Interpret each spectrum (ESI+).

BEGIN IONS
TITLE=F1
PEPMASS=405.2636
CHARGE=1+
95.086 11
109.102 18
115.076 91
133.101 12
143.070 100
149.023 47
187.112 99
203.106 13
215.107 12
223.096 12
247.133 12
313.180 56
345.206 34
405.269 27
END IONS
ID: Ion C24H37O5+, likely [M+H]+ of C24H36O5; structure open. Retention 10.5 min.

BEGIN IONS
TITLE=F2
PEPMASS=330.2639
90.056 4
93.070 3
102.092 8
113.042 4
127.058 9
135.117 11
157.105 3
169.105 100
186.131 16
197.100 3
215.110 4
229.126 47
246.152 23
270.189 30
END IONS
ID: Best ion formula, uncertain: C18H36NO4+. Some main peaks are unassigned, so the spectrum may be mixed. Retention 10.5 min.

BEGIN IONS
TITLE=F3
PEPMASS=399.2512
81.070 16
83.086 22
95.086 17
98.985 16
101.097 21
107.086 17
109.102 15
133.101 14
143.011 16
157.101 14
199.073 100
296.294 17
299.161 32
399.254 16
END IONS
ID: Peaks explained: 199.073 C6H16O5P+, 143.011 C2H8O5P+, 107.086 C8H11+, 101.097 C6H13O+, 95.086 C7H11+, 83.086 C6H11+. [M+H]+ of C18H39O7P, probably Tri(butoxyethyl)phosphate, CCCCOCCOP(=O)(OCCOCCCC)OCCOCCCC. Retention 10.5 min.
Candidates for C18H39O7P [M+H]+, with the chance of each: Tri(butoxyethyl)phosphate, CCCCOCCOP(=O)(OCCOCCCC)OCCOCCCC: 0.79; tris(6-hydroxyhexyl) phosphate, O=P(OCCCCCCO)(OCCCCCCO)OCCCCCCO: 0.08; tris[2-(2-methylpropoxy)ethyl] phosphate, CC(C)COCCOP(=O)(OCCOCC(C)C)OCCOCC(C)C: 0.05; not listed: 0.08

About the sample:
Source given for the study: environmental samples
MS platform: Q Exactive
Preparation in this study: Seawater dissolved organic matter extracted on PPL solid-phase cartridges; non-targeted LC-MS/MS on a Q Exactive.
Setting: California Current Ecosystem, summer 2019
Extract: PPL solid-phase extraction
Material: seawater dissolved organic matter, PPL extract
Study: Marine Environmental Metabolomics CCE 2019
